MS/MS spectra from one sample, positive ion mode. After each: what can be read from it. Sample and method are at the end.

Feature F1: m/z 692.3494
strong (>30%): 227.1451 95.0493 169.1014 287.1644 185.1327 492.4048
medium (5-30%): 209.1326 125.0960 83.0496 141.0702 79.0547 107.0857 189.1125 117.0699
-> Fragments with one fitting formula: 169.1014 C13H13+, 141.0702 C11H9+, 117.0699 C9H9+, 107.0857 C8H11+, 95.0493 C6H7O+, 83.0496 C5H7O+, 79.0547 C6H7+. Elutes at 3.4 min.

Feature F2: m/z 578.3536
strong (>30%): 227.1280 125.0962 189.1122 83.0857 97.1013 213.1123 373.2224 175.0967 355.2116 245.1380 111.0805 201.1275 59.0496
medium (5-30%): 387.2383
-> Best ion formula, uncertain: C28H52NO11+. Elutes at 3.5 min.
Peaks: 59.0496 C3H7O+; 83.0857 C6H11+; 97.1013 C7H13+; 111.0805 C7H11O+; 125.0962 C8H13O+; 175.0967 C8H15O4+; 189.1122 C9H17O4+; 201.1275 C14H17O+; 213.1123 C11H17O4+; 227.1280 C12H19O4+; 245.1380 C12H21O5+; 355.2116 C19H31O6+; 373.2224 C19H33O7+; 387.2383 C20H35O7+

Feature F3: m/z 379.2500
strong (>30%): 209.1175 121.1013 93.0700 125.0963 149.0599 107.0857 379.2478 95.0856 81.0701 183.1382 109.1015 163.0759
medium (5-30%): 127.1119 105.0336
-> C22H35O5+; most likely C22H34O5 as [M+H]+. No structure assigned. Elutes at 3.4 min.
Peaks: 81.0701 C6H9+; 93.0700 C7H9+; 95.0856 C7H11+; 105.0336 C7H5O+; 107.0857 C8H11+; 109.1015 C8H13+; 121.1013 C9H13+; 125.0963 C8H13O+; 127.1119 C8H15O+; 149.0599 C9H9O2+; 163.0759 C10H11O2+; 183.1382 C11H19O2+; 209.1175 C12H17O3+; 379.2478 C22H35O5+ (precursor)

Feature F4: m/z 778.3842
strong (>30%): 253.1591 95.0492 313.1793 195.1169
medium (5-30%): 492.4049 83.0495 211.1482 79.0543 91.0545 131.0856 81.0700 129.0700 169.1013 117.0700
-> Fragments with one fitting formula: 169.1013 C13H13+, 131.0856 C10H11+, 129.0700 C10H9+, 117.0700 C9H9+, 91.0545 C7H7+, 83.0495 C5H7O+, 81.0700 C6H9+, 79.0543 C6H7+. Often a marker: 91.0545 (benzyl or tropylium); isomers are possible. Elutes at 3.5 min.

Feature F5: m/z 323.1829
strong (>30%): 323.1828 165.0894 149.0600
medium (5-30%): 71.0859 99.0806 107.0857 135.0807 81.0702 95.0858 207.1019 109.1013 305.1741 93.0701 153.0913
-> Best ion formula, uncertain: C16H28NaO5+. Another ion of the same compound would help confirm this. Elutes at 3.4 min.
Peaks: 71.0859 C5H11+; 81.0702 C6H9+; 93.0701 C7H9+; 95.0858 C7H11+; 99.0806 C6H11O+; 107.0857 C8H11+; 109.1013 C8H13+; 135.0807 C9H11O+; 149.0600 C9H9O2+; 153.0913 C9H13O2+; 165.0894 C8H14NaO2+; 305.1741 C16H26NaO4+ loss of H2O; 323.1828 C16H28NaO5+ (precursor)

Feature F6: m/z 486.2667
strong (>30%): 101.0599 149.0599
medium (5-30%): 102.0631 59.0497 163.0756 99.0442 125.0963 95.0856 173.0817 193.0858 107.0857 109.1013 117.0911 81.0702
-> Fragments with one fitting formula: 125.0963 C8H13O+, 109.1013 C8H13+, 107.0857 C8H11+, 101.0599 C5H9O2+, 99.0442 C5H7O2+, 95.0856 C7H11+, 81.0702 C6H9+, 59.0497 C3H7O+. Candidate ion formulas, none certain: C28H40NO4S+ (score 0.23, explains 94%). Elutes at 3.4 min.

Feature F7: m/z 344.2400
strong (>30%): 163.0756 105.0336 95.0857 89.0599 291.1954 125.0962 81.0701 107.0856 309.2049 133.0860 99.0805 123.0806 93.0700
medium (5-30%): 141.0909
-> Fragments with one fitting formula: 107.0856 C8H11+, 95.0857 C7H11+, 93.0700 C7H9+, 89.0599 C4H9O2+, 81.0701 C6H9+. Often a marker: 89.0599 (polyethylene glycol unit); isomers are possible. Elutes at 3.4 min.

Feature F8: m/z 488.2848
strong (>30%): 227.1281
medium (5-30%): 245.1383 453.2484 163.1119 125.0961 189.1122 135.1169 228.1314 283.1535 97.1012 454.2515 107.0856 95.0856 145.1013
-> Best ion formula, uncertain: C24H42NO9+. Another ion of the same compound would help confirm this. Elutes at 3.4 min.
Peaks: 95.0856 C7H11+; 97.1012 C7H13+; 107.0856 C8H11+; 125.0961 C8H13O+; 135.1169 C10H15+; 145.1013 C11H13+; 163.1119 C11H15O+; 189.1122 C9H17O4+; 227.1281 C12H19O4+; 245.1383 C12H21O5+; 283.1535 C15H23O5+; 453.2484 C24H37O8+ loss of H2O + NH3

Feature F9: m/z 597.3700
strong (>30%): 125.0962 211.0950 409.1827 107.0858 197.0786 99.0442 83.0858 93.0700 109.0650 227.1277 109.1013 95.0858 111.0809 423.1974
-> Fragments with one fitting formula: 111.0809 C7H11O+, 109.1013 C8H13+, 109.0650 C7H9O+, 107.0858 C8H11+, 99.0442 C5H7O2+, 95.0858 C7H11+, 93.0700 C7H9+, 83.0858 C6H11+. Elutes at 3.4 min.

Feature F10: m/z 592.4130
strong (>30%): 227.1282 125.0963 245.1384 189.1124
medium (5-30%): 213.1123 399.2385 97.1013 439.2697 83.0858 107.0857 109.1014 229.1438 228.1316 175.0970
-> Fragments with one fitting formula: 125.0963 C8H13O+, 109.1014 C8H13+, 107.0857 C8H11+, 97.1013 C7H13+, 83.0858 C6H11+. Elutes at 3.4 min.

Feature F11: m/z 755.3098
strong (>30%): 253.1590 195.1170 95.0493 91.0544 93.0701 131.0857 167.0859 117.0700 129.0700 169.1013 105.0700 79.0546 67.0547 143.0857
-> Best ion formula, uncertain: C34H52NaO17+. Another ion of the same compound would help confirm this. Elutes at 3.5 min.
Peaks: 67.0547 C5H7+; 79.0546 C6H7+; 91.0544 C7H7+; 93.0701 C7H9+; 95.0493 C6H7O+; 105.0700 C8H9+; 117.0700 C9H9+; 129.0700 C10H9+; 131.0857 C10H11+; 143.0857 C11H11+; 167.0859 C13H11+; 169.1013 C13H13+; 195.1170 C15H15+; 253.1590 C18H21O+

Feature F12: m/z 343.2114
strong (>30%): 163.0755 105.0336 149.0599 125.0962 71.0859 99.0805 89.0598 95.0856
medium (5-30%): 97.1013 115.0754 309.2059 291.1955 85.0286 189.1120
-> The ion is C18H31O6+. A better scan would help confirm this. Elutes at 3.5 min.
Peaks: 71.0859 C5H11+; 85.0286 C4H5O2+; 89.0598 C4H9O2+; 95.0856 C7H11+; 97.1013 C7H13+; 99.0805 C6H11O+; 105.0336 C7H5O+; 115.0754 C6H11O2+; 125.0962 C8H13O+; 149.0599 C9H9O2+; 163.0755 C10H11O2+; 189.1120 C9H17O4+

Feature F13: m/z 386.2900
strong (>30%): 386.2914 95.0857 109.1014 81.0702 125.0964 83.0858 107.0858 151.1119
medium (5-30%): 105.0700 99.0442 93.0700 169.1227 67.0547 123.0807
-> C21H40NO5+; most likely C21H39NO5 as [M+H]+. No structure assigned. Elutes at 3.4 min.
Peaks: 67.0547 C5H7+; 81.0702 C6H9+; 83.0858 C6H11+; 93.0700 C7H9+; 95.0857 C7H11+; 99.0442 C5H7O2+; 105.0700 C8H9+; 107.0858 C8H11+; 109.1014 C8H13+; 123.0807 C8H11O+; 125.0964 C8H13O+; 151.1119 C10H15O+; 169.1227 C10H17O2+; 386.2914 C21H40NO5+ (precursor)

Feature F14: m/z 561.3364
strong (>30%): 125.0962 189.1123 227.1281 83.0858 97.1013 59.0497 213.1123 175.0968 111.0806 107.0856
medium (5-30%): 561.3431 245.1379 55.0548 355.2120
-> Best ion formula, uncertain: C30H50NaO8+. Another ion of the same compound would help confirm this. Elutes at 3.5 min.
Peaks: 55.0548 C4H7+; 59.0497 C3H7O+; 83.0858 C6H11+; 97.1013 C7H13+; 107.0856 C8H11+; 111.0806 C7H11O+; 125.0962 C8H13O+; 175.0968 C8H15O4+; 189.1123 C9H17O4+; 213.1123 C11H17O4+; 227.1281 C12H19O4+; 245.1379 C12H21O5+; 355.2120 C19H31O6+; 561.3431 C30H50NaO8+ (precursor)

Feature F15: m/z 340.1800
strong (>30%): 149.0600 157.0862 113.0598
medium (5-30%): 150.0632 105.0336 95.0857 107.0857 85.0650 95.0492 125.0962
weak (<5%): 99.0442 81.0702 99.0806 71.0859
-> Fragments with one fitting formula: 107.0857 C8H11+, 95.0857 C7H11+, 85.0650 C5H9O+. Elutes at 3.4 min.

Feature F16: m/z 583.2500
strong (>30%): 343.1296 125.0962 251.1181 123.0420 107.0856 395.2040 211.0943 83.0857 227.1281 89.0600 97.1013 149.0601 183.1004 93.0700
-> Fragments with one fitting formula: 107.0856 C8H11+, 97.1013 C7H13+, 93.0700 C7H9+, 89.0600 C4H9O2+, 83.0857 C6H11+. Often a marker: 89.0600 (polyethylene glycol unit); isomers are possible. Elutes at 3.5 min.

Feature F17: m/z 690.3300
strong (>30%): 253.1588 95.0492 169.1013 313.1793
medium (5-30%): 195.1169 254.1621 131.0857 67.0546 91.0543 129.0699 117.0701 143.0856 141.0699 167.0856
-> C32H52NO15+; most likely C32H48O15 as [M+NH4]+. No structure assigned. Elutes at 3.5 min.
Peaks: 67.0546 C5H7+; 91.0543 C7H7+; 95.0492 C6H7O+; 117.0701 C9H9+; 129.0699 C10H9+; 131.0857 C10H11+; 141.0699 C11H9+; 143.0856 C11H11+; 167.0856 C13H11+; 169.1013 C13H13+; 195.1169 C15H15+; 253.1588 C18H21O+; 313.1793 C20H25O3+

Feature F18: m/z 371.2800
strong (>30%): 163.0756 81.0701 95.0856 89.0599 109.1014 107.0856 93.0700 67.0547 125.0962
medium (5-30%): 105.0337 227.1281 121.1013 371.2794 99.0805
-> A weak lead: MG 18:2;O, C21H38O5, [M+H]+. Elutes at 3.5 min.
Peaks: 67.0547 C5H7+; 81.0701 C6H9+; 93.0700 C7H9+; 95.0856 C7H11+; 99.0805 C6H11O+; 105.0337 C7H5O+; 107.0856 C8H11+; 109.1014 C8H13+; 121.1013 C9H13+; 125.0962 C8H13O+; 163.0756 C10H11O2+; 227.1281 C12H19O4+; 371.2794 C21H39O5+ (precursor)

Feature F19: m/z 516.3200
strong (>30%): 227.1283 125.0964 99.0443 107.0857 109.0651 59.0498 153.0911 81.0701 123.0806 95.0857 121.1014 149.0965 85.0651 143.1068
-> Best ion formula, uncertain: C26H46NO9+. Elutes at 3.4 min.
Ranked candidates for C26H42O9 [M+NH4]+: 0.43 Pseudomonic acid D, CC(=CC(=O)OCCCCC=CCCC(=O)O)CC1OCC(CC2OC2C(C)C(C)O)C(O)C1O; 0.57 other
Peaks: 59.0498 C3H7O+; 81.0701 C6H9+; 85.0651 C5H9O+; 95.0857 C7H11+; 99.0443 C5H7O2+; 107.0857 C8H11+; 109.0651 C7H9O+; 121.1014 C9H13+; 123.0806 C8H11O+; 125.0964 C8H13O+; 143.1068 C8H15O2+; 149.0965 C10H13O+; 153.0911 C9H13O2+; 227.1283 C12H19O4+

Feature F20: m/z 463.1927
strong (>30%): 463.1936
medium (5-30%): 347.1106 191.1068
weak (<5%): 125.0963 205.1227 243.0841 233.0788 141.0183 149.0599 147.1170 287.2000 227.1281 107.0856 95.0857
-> Best ion formula, uncertain: C22H32NaO9+. A better scan would help confirm this. Elutes at 3.4 min.
Peaks: 95.0857 C7H11+; 107.0856 C8H11+; 125.0963 C8H13O+; 141.0183 C6H5O4+; 147.1170 C11H15+; 149.0599 C9H9O2+; 191.1068 C12H15O2+; 205.1227 C13H17O2+; 227.1281 C12H19O4+; 233.0788 C11H14NaO4+; 243.0841 C9H16NaO6+; 347.1106 C16H20NaO7+; 463.1936 C22H32NaO9+ (precursor)

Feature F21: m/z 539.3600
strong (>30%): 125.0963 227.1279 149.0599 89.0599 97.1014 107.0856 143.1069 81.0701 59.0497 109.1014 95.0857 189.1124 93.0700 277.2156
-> Best ion formula, uncertain: C30H51O8+. Elutes at 3.4 min.
Peaks: 59.0497 C3H7O+; 81.0701 C6H9+; 93.0700 C7H9+; 95.0857 C7H11+; 97.1014 C7H13+; 107.0856 C8H11+; 109.1014 C8H13+; 125.0963 C8H13O+; 143.1069 C8H15O2+; 149.0599 C9H9O2+; 189.1124 C9H17O4+; 227.1279 C12H19O4+; 277.2156 C18H29O2+

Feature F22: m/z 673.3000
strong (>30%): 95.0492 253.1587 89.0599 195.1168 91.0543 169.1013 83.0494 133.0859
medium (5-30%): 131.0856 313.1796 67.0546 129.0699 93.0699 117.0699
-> Fragments with one fitting formula: 169.1013 C13H13+, 131.0856 C10H11+, 129.0699 C10H9+, 117.0699 C9H9+, 93.0699 C7H9+, 91.0543 C7H7+, 89.0599 C4H9O2+, 83.0494 C5H7O+, 67.0546 C5H7+. Often a marker: 91.0543 (benzyl or tropylium), 89.0599 (polyethylene glycol unit); isomers are possible. Candidate ion formulas, none certain: C39H45O10+ (score 0.47, explains 100%). Elutes at 3.5 min.

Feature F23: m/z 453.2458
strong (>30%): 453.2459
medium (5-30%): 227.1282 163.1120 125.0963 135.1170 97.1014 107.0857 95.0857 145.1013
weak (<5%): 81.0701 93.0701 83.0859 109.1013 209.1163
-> Best ion formula, uncertain: C24H37O8+. Another ion of the same compound would help confirm this. Elutes at 3.4 min.
Peaks: 81.0701 C6H9+; 83.0859 C6H11+; 93.0701 C7H9+; 95.0857 C7H11+; 97.1014 C7H13+; 107.0857 C8H11+; 109.1013 C8H13+; 125.0963 C8H13O+; 135.1170 C10H15+; 145.1013 C11H13+; 163.1120 C11H15O+; 209.1163 C12H17O3+; 227.1282 C12H19O4+; 453.2459 C24H37O8+ (precursor)

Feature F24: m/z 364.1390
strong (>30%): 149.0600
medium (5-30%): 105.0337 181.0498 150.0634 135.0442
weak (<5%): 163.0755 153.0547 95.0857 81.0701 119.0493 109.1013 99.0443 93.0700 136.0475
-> C18H22NO7+; most likely C18H18O7 as [M+NH4]+. No structure assigned. Elutes at 3.4 min.
Peaks: 81.0701 C6H9+; 95.0857 C7H11+; 105.0337 C7H5O+; 119.0493 C8H7O+; 135.0442 C8H7O2+; 149.0600 C9H9O2+; 153.0547 C8H9O3+; 163.0755 C10H11O2+; 181.0498 C9H9O4+

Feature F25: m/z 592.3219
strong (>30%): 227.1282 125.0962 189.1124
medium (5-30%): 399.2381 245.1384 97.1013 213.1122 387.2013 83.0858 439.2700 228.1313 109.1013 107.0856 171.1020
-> Fragments with one fitting formula: 171.1020 C9H15O3+, 125.0962 C8H13O+, 109.1013 C8H13+, 107.0856 C8H11+, 97.1013 C7H13+, 83.0858 C6H11+. Candidate ion formulas, none certain: C30H46N3O9+ (score 0.10, explains 96%). Elutes at 3.4 min.

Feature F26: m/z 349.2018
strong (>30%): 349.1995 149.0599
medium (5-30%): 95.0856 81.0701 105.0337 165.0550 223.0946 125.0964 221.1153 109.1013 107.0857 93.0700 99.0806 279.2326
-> Best ion formula, uncertain: C20H29O5+. A better scan would help confirm this. Elutes at 3.4 min.
Peaks: 81.0701 C6H9+; 93.0700 C7H9+; 95.0856 C7H11+; 99.0806 C6H11O+; 105.0337 C7H5O+; 107.0857 C8H11+; 109.1013 C8H13+; 125.0964 C8H13O+; 149.0599 C9H9O2+; 165.0550 C9H9O3+; 349.1995 C20H29O5+ (precursor)

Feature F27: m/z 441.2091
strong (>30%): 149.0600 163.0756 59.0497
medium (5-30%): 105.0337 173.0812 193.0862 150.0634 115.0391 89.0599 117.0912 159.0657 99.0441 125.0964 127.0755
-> Best ion formula, uncertain: C22H33O9+. Elutes at 3.4 min.
Peaks: 59.0497 C3H7O+; 89.0599 C4H9O2+; 99.0441 C5H7O2+; 105.0337 C7H5O+; 115.0391 C5H7O3+; 117.0912 C6H13O2+; 125.0964 C8H13O+; 127.0755 C7H11O2+; 149.0600 C9H9O2+; 159.0657 C7H11O4+; 163.0756 C10H11O2+; 173.0812 C8H13O4+; 193.0862 C11H13O3+

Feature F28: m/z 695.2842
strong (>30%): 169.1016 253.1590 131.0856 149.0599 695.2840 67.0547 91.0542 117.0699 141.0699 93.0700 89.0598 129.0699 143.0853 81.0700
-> Fragments with one fitting formula: 169.1016 C13H13+, 143.0853 C11H11+, 141.0699 C11H9+, 131.0856 C10H11+, 129.0699 C10H9+, 117.0699 C9H9+, 93.0700 C7H9+, 91.0542 C7H7+, 89.0598 C4H9O2+, 81.0700 C6H9+, 67.0547 C5H7+. Often a marker: 91.0542 (benzyl or tropylium), 89.0598 (polyethylene glycol unit); isomers are possible. Candidate ion formulas, none certain: C41H43O10+ (score 0.47, explains 100%). Elutes at 3.5 min.

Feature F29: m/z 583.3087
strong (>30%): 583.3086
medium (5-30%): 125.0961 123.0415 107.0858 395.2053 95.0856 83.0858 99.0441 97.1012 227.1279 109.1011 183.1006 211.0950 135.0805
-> Best ion formula, uncertain: C28H48NaO11+. Elutes at 3.5 min.
Peaks: 83.0858 C6H11+; 95.0856 C7H11+; 97.1012 C7H13+; 99.0441 C5H7O2+; 107.0858 C8H11+; 109.1011 C8H13+; 123.0415 C5H8NaO2+; 125.0961 C8H13O+; 135.0805 C9H11O+; 211.0950 C9H16NaO4+; 227.1279 C12H19O4+; 583.3086 C28H48NaO11+ (precursor)

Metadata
Sample origin: Homo sapiens
Acquired on: Q Exactive
Material: feces
Extract: ethanol-water (9:1)
Time: day 5
Method: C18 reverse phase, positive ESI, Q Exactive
